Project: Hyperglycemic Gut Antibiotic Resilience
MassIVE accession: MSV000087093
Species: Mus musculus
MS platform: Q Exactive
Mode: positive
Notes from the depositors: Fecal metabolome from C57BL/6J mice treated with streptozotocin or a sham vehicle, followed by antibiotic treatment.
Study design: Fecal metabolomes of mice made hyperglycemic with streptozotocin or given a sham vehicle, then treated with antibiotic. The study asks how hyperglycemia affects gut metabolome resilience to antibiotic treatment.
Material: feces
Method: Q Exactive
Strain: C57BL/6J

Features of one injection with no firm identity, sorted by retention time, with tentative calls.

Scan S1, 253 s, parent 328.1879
69.0701 26 C5H9+
70.0288 18 C3H4NO+
70.0653 45 C4H8N+
72.0808 69 C4H10N+
84.0807 23 C5H10N+
85.0396 16 C3H5N2O+
86.0965 98 C5H12N+
95.0855 19 C7H11+
99.0918 15 C5H11N2+
105.0701 16 C8H9+
111.0559 16 C5H7N2O+
115.0504 21 C4H7N2O2+
116.0707 59 C5H10NO2+
123.0552 17 C6H7N2O+
125.0711 19 C6H9N2O+
127.0867 15 C6H11N2O+
134.0961 16 C9H12N+
141.1024 85 C7H13N2O+
151.0503 71 C7H7N2O2+
155.1180 67 C8H15N2O+
169.0972 48 C8H13N2O2+
183.1131 100 C9H15N2O2+
197.0381 21
197.0925 30 C9H13N2O3+
211.1083 39 C10H15N2O3+
282.1446 74 C13H20N3O4+
282.1809 58 C14H24N3O3+
328.1877 22 precursor
Result: Best ion formula, uncertain: C15H26N3O5+. This scan alone may not settle the call. Estimated probability 0.70.

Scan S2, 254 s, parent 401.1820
72.0808 100 C4H10N+
84.0807 4 C5H10N+
107.0491 29 C7H7O+
121.0648 21 C8H9O+
123.0440 60 C7H7O2+
130.0652 17 C9H8N+
149.0597 23 C9H9O2+
165.0546 20 C9H9O3+
185.0708 4 C11H9N2O+
220.1331 56 C13H18NO2+
236.1278 48 C13H18NO3+
237.1595 42 C13H21N2O2+
253.1544 35 C13H21N2O3+
284.1021 4 C15H14N3O3+
Result: Best ion formula, uncertain: C20H25N4O5+. Estimated probability 0.59.
Candidates for C20H24N4O5 [M+H]+, with the chance of each: 0.11 CCNCCn1c(C(O)c2ccc(OCC)cc2O)nc2cc([N+](=O)[O-])ccc21 (in silico); 0.04 CCNCCn1c(Cc2ccc(OCCO)cc2)nc2cc([N+](=O)[O-])cc(O)c21 (in silico); 0.85 not listed

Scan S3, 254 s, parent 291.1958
55.0544 21 C4H7+
57.0336 23 C3H5O+
67.0544 18 C5H7+
69.0699 15 C5H9+
79.0542 37 C6H7+
81.0699 27 C6H9+
91.0542 41 C7H7+
93.0701 20 C7H9+
105.0699 25 C8H9+
107.0492 13 C7H7O+
107.0856 19 C8H11+
109.0648 35 C7H9O+
117.0699 14 C9H9+
119.0857 14 C9H11+
130.0652 54
131.0854 14 C10H11+
132.0810 19
135.0805 52 C9H11O+
145.1012 19 C11H13+
159.0918 46
170.0600 19
185.0705 21
188.0708 27
217.1584 17 C15H21O+
227.0814 21
245.0924 54
273.1841 29 C18H25O2+
291.1955 100 precursor
Result: The ion is C18H27O3+. Estimated probability 0.99.

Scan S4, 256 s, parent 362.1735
56.0497 8 C3H6N+
60.0810 5 C3H10N+
61.0108 9
70.0287 7 C3H4NO+
70.0652 9 C4H8N+
72.0807 5 C4H10N+
79.0542 4 C6H7+
81.0697 4 C6H9+
84.0808 13 C5H10N+
85.0284 12 C4H5O2+
86.0964 100 C5H12N+
91.0542 4 C7H7+
98.0601 5 C5H8NO+
104.0529 13
107.0856 8 C8H11+
112.0758 6 C6H10NO+
120.0809 13 C8H10N+
140.0706 6 C7H10NO2+
141.1021 18 C7H13N2O+
146.0631 5
169.0970 10 C8H13N2O2+
187.1447 5 C9H19N2O2+
189.1233 24 C8H17N2O3+
190.0741 4
215.1389 4 C10H19N2O3+
275.1393 4 C15H19N2O3+
316.1654 4 C17H22N3O3+
362.1697 21 precursor
Result: Best ion formula, uncertain: C18H24N3O5+. This scan alone may not settle the call. Estimated probability 0.75.

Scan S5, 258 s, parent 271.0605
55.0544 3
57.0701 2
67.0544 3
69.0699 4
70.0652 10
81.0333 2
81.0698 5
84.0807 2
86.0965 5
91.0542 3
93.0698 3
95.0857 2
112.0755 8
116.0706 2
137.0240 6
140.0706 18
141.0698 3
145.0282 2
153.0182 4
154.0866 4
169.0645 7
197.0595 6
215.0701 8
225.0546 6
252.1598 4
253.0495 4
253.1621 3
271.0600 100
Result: Neutral losses: H2O to 253.0495, CH2O2 to 225.0546, C2H2O3 to 197.0595. By mass alone: 154.0866 C8H12NO2+, 141.0698 C11H9+, 140.0706 C7H10NO2+, 116.0706 C5H10NO2+, 91.0542 C7H7+, 86.0965 C5H12N+, 84.0807 C5H10N+, 70.0652 C4H8N+, 69.0699 C5H9+, 67.0544 C5H7+, 57.0701 C4H9+, 55.0544 C4H7+. Often a marker: 86.0965 (leucine or isoleucine immonium), 70.0652 (proline immonium); isomers are possible. No formula scored well. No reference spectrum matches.

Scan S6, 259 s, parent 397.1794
59.0494 6 C3H7O+
84.0808 9 C5H10N+
116.0705 4 C5H10NO2+
148.0759 12 C9H10NO+
150.0915 4 C9H12NO+
176.1070 11 C11H14NO+
188.1068 6 C12H14NO+
192.1381 10 C12H18NO+
216.1380 12 C14H18NO+
234.1487 100 C14H20NO2+
Result: Best ion formula, uncertain: C19H29N2O5S+. Estimated probability 0.56.

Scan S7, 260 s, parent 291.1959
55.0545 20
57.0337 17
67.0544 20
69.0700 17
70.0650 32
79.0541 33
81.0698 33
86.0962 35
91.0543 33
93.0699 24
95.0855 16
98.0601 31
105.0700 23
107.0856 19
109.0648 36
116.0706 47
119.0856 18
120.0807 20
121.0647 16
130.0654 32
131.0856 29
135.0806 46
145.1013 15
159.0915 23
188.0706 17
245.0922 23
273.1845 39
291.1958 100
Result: Neutral losses: H2O to 273.1845. By mass alone: 145.1013 C11H13+, 135.0806 C9H11O+, 131.0856 C10H11+, 119.0856 C9H11+, 109.0648 C7H9O+, 107.0856 C8H11+, 105.0700 C8H9+, 98.0601 C5H8NO+, 95.0855 C7H11+, 93.0699 C7H9+, 91.0543 C7H7+, 86.0962 C5H12N+, 81.0698 C6H9+, 79.0541 C6H7+, 70.0650 C4H8N+, 69.0700 C5H9+, 67.0544 C5H7+, 57.0337 C3H5O+, 55.0545 C4H7+. Often a marker: 91.0543 (benzyl or tropylium), 86.0962 (leucine or isoleucine immonium), 70.0650 (proline immonium); isomers are possible. No formula scored well. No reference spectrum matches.

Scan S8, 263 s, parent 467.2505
84.0808 15 C5H10N+
108.0443 4 C6H6NO+
148.1121 100 C10H14N+
192.1019 17 C11H14NO2+
235.1440 9 C13H19N2O2+
253.1545 7 C13H21N2O3+
261.1232 9 C14H17N2O3+
279.1337 5 C14H19N2O4+
297.1444 55 C14H21N2O5+
467.2489 13 precursor
Result: Best ion formula, uncertain: C22H35N4O7+. Class: Carboxylic acids and derivatives. Estimated probability 0.74.

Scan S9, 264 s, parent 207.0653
58.0653 31
65.0387 7 C5H5+
79.0542 11 C6H7+
89.0388 4 C7H5+
91.0542 100 C7H7+ benzyl/tropylium
93.0699 10 C7H9+
95.0491 5 C6H7O+
95.0859 4
105.0702 11 C8H9+
119.0492 85 C8H7O+
119.0856 10 C9H11+
132.0211 7
133.1010 7
137.1077 8
146.0362 6
147.0440 68 C9H7O2+ coumaroyl acylium
147.0802 5
147.1166 14
149.0233 7 C8H5O3+
157.0396 8
161.0966 7
161.1322 7
164.0463 4
174.0309 9
175.0389 100 C10H7O3+
179.0702 10 C10H11O3+
192.0416 10
207.0650 62 precursor
Result: [M+H-H2O]+ of C11H12O5, probably Sinapic acid, COc1cc(C=CC(=O)O)cc(OC)c1O. Class: Cinnamic acids and derivatives. Estimated probability 0.85.
Candidates for C11H12O5 [M+H-H2O]+, with the chance of each: 0.85 Sinapic acid, COc1cc(C=CC(=O)O)cc(OC)c1O; 0.15 not listed

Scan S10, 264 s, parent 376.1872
69.0699 11 C5H9+
70.0288 100 C3H4NO+
70.0652 8 C4H8N+
84.0807 12 C5H10N+
86.0964 27 C5H12N+
87.0553 6 C3H7N2O+
91.0543 6 C7H7+
97.0396 5 C4H5N2O+
99.0552 7 C4H7N2O+
112.1121 6 C7H14N+
113.1072 7 C6H13N2+
115.0502 33 C4H7N2O2+
120.0808 31 C8H10N+
129.0698 7 C10H9+
130.0654 5 C9H8N+
138.0914 10 C8H12NO+
146.0595 8 C9H8NO+
146.0965 7 C10H12N+
147.0918 6 C9H11N2+
155.1178 44 C8H15N2O+
172.0755 19 C11H10NO+
183.1129 80 C9H15N2O2+
189.1022 28 C11H13N2O+
211.1077 14 C10H15N2O3+
217.0972 28 C12H13N2O2+
245.0918 66 C13H13N2O3+
255.0647 12
330.1813 48 C18H24N3O3+
Result: [M+H]+ of C19H25N3O5; a weak lead is CCC(C)C(NC(=O)CC1NC(=O)C(Cc2ccccc2)NC1=O)C(=O)O or something close to it. Estimated probability 0.51.
Candidates for C19H25N3O5 [M+H]+, with the chance of each: 0.33 CCC(C)C(NC(=O)CC1NC(=O)C(Cc2ccccc2)NC1=O)C(=O)O; 0.67 not listed

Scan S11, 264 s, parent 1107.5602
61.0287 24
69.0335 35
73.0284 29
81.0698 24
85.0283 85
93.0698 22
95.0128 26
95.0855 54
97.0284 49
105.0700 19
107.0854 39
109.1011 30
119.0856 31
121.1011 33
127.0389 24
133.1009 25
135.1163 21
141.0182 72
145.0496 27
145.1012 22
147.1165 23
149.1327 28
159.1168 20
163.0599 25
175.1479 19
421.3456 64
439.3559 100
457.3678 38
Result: By mass alone: 159.1168 C12H15+, 149.1327 C11H17+, 147.1165 C11H15+, 145.1012 C11H13+, 135.1163 C10H15+, 133.1009 C10H13+, 127.0389 C6H7O3+, 121.1011 C9H13+, 119.0856 C9H11+, 109.1011 C8H13+, 107.0854 C8H11+, 105.0700 C8H9+, 97.0284 C5H5O2+, 95.0855 C7H11+, 95.0128 C5H3O2+, 93.0698 C7H9+, 85.0283 C4H5O2+, 81.0698 C6H9+, 73.0284 C3H5O2+, 69.0335 C4H5O+, 61.0287 C2H5O2+. No formula scored well. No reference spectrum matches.

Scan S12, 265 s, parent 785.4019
61.0108 7 C2H5S+
70.0652 19 C4H8N+
84.0808 56 C5H10N+
116.0708 4 C5H10NO2+
132.0842 100 C6H14NS+
213.1236 9
260.1431 6
288.1375 14
387.2060 13
545.2910 7
573.2850 29
Result: Ion C38H57N8O8S+, likely [M+H]+ of C38H56N8O8S; structure open. Estimated probability 0.79.
Candidates for C38H56N8O8S [M+H]+, with the chance of each: 0.10 CSCCC(C(=O)NC(CCC(N)=O)C(=O)NC(C(=O)NC(Cc1c[nH]c2ccccc12)C(=O)N1CCCC1C(=O)N1CCCC1C(=O)O)C(C)C)N(C)C (in silico); 0.90 not listed

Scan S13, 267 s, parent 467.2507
70.0653 8 C4H8N+
84.0808 30 C5H10N+
86.0964 8 C5H12N+
108.0444 6 C6H6NO+
110.0711 9 C5H8N3+
130.0863 5 C6H12NO2+
148.1120 100 C10H14N+
192.1021 16 C11H14NO2+
235.1452 8 C13H19N2O2+
253.1542 6 C13H21N2O3+
261.1237 9 C14H17N2O3+
279.1342 4 C14H19N2O4+
297.1445 59 C14H21N2O5+
320.1966 7 C17H26N3O3+
362.2071 6 C19H28N3O4+
425.2381 12 C20H33N4O6+
449.2391 5 C22H33N4O6+
467.2473 31 precursor
Result: Best ion formula, uncertain: C22H35N4O7+. Class: Carboxylic acids and derivatives. Estimated probability 0.74.

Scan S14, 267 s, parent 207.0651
57.0337 6 C3H5O+
58.0654 31
59.0493 30 C3H7O+
73.0648 81
79.0543 7 C6H7+
91.0542 100 C7H7+
93.0700 9 C7H9+
95.0487 5 C6H7O+
105.0700 7 C8H9+
118.0414 7
119.0492 80 C8H7O+
119.0856 9 C9H11+
132.0206 8
133.1013 5
137.1068 5
146.0362 5
147.0440 73 C9H7O2+
147.0804 6
147.1168 8
149.0233 6 C8H5O3+
157.0399 8
164.0469 7
174.0312 9
175.0389 89 C10H7O3+
179.0708 7 C10H11O3+
189.1270 6
192.0410 12 C10H8O4+•
207.0649 51 precursor
Result: [M+H-H2O]+ of C11H12O5; best candidate, uncertain: Sinapic acid, COc1cc(C=CC(=O)O)cc(OC)c1O. Estimated probability 0.58.
Candidates for C11H12O5 [M+H-H2O]+, with the chance of each: 0.58 Sinapic acid, COc1cc(C=CC(=O)O)cc(OC)c1O; 0.09 3-(3,4-dihydroxy-5-methoxyphenyl)-2-methylprop-2-enoic acid, COc1cc(C=C(C)C(=O)O)cc(O)c1O; 0.03 3-(3-hydroxy-4,5-dimethoxyphenyl)prop-2-enoic acid, COc1cc(C=CC(=O)O)cc(O)c1OC; 0.30 not listed

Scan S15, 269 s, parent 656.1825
70.0652 7
84.0809 4
86.0965 6
91.0542 21 C7H7+
119.0492 26 C8H7O+
147.0441 26 C9H7O2+
175.0388 52 C10H7O3+
181.0490 14 C9H9O4+
207.0651 100 C11H11O4+
Result: Ion C28H34NO17+, likely [M+NH4]+ of C28H30O17; structure open. Class: Organooxygen compounds. Estimated probability 0.76.

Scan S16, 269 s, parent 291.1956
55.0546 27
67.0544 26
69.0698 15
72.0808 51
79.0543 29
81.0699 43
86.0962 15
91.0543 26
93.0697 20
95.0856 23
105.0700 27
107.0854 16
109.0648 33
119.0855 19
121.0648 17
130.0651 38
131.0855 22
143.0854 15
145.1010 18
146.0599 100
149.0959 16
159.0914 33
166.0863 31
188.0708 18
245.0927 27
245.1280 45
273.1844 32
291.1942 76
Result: Neutral losses: H2O to 273.1844. By mass alone: 145.1010 C11H13+, 143.0854 C11H11+, 131.0855 C10H11+, 121.0648 C8H9O+, 119.0855 C9H11+, 109.0648 C7H9O+, 107.0854 C8H11+, 105.0700 C8H9+, 95.0856 C7H11+, 93.0697 C7H9+, 91.0543 C7H7+, 86.0962 C5H12N+, 81.0699 C6H9+, 79.0543 C6H7+, 72.0808 C4H10N+, 69.0698 C5H9+, 67.0544 C5H7+, 55.0546 C4H7+. Often a marker: 91.0543 (benzyl or tropylium), 86.0962 (leucine or isoleucine immonium); isomers are possible. No formula scored well. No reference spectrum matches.

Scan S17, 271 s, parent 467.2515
55.0544 4 C4H7+
56.0498 4 C3H6N+
67.0542 7 C5H7+
69.0699 5 C5H9+
70.0651 15 C4H8N+
72.0806 5 C4H10N+
82.0650 4 C5H8N+
84.0808 49 C5H10N+
86.0964 15 C5H12N+
95.0605 6 C5H7N2+
108.0440 6 C6H6NO+
110.0713 24 C5H8N3+
130.0862 5 C6H12NO2+
148.1120 100 C10H14N+
156.0766 10 C6H10N3O2+
191.1177 7 C11H15N2O+
192.1022 15 C11H14NO2+
213.1237 4 C10H17N2O3+
235.1446 6 C13H19N2O2+
253.1558 4 C13H21N2O3+
261.1230 9 C14H17N2O3+
297.1148 5
297.1445 57 C14H21N2O5+
320.1960 11 C17H26N3O3+
362.2065 8 C19H28N3O4+
425.2381 13 C20H33N4O6+
Result: Best ion formula, uncertain: C22H35N4O7+. Class: Carboxylic acids and derivatives. Estimated probability 0.74.

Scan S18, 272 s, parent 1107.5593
61.0286 29 C2H5O2+
73.0284 25 C3H5O2+
81.0699 27 C6H9+
85.0283 65 C4H5O2+
91.0390 33 C3H7O3+
93.0698 23 C7H9+
95.0127 23 C5H3O2+
95.0855 55 C7H11+
97.0284 38 C5H5O2+
105.0698 21 C8H9+
107.0855 31 C8H11+
109.1012 35 C8H13+
119.0856 27 C9H11+
121.1011 32 C9H13+
127.0388 24 C6H7O3+
133.1012 28 C10H13+
135.1168 25 C10H15+
141.0181 67 C6H5O4+
145.0494 28 C6H9O4+
147.1169 21 C11H15+
149.1323 23 C11H17+
159.1170 26 C12H15+
161.1324 21 C12H17+
163.0602 33 C6H11O5+
201.1640 21 C15H21+
421.3456 87 C30H45O+
439.3564 100 C30H47O2+
457.3654 21 C30H49O3+
Result: [M+H]+ of C53H86O24; a weak lead is CC1(C)CC2C3=CCC4C5(C)CCC(OC6OC(C(=O)O)C(O)C(O)C6OC6OC(CO)C(O)C(O)C6OC6OC(CO)C(O)C(O)C6O)C(C)(CO)C5CCC4(C)C3(C)CCC2(C)C(OC2OCC(O)C(O)C2O)C1O or something close to it. Class: Prenol lipids. Estimated probability 0.53.
Candidates for C53H86O24 [M+H]+, with the chance of each: 0.30 Soyasaponin A2, CC1(C)CC2C3=CCC4C5(C)CCC(OC6OC(C(=O)O)C(O)C(O)C6OC6OC(CO)C(O)C(O)C6O)C(C)(CO)C5CCC4(C)C3(C)CCC2(C)C(OC2OCC(O)C(OC3OC(CO)C(O)C(O)C3O)C2O)C1O; 0.12 CC1(C)CC2C3=CCC4C5(C)CCC(OC6OC(C(=O)O)C(O)C(O)C6OC6OC(CO)C(O)C(O)C6O)C(C)(CO)C5CCC4(C)C3(C)CCC2(C)C(OC2OCC(O)C(O)C2OC2OC(CO)C(O)C(O)C2O)C1O; 0.06 CC1(C)CC2C3=CCC4C5(C)CCC(OC6OC(C(=O)O)C(O)C(O)C6OC6OC(CO)C(O)C(O)C6OC6OC(CO)C(O)C(O)C6O)C(C)(CO)C5CCC4(C)C3(C)CCC2(C)C(OC2OCC(O)C(O)C2O)C1O; 0.06 CC1(C)CC(O)C2(CO)C(O)CC3(C)C(=CCC4C5(C)CCC(OC6OC(C(=O)O)C(O)C(OC7OCC(O)C(O)C7OC7OC(CO)C(O)C(O)C7O)C6OC6OC(CO)C(O)C(O)C6O)C(C)(C)C5CCC43C)C2C1; 0.46 not listed

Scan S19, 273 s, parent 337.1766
81.0700 6 C6H9+
84.0808 8 C5H10N+
91.0542 4 C7H7+
95.0491 17 C6H7O+
96.0809 5 C6H10N+
107.0490 13 C7H7O+
120.0811 7 C8H10N+
123.0440 36 C7H7O2+
124.0757 19 C7H10NO+
136.0757 54 C8H10NO+
137.0235 7 C7H5O3+
163.0390 15 C9H7O3+
164.0706 100 C9H10NO2+
182.0812 78 C9H12NO3+
199.0758 5
255.0642 35
257.0797 27
Result: Best ion formula, uncertain: C17H25N2O5+. This ion alone may not settle the call. Estimated probability 0.59.
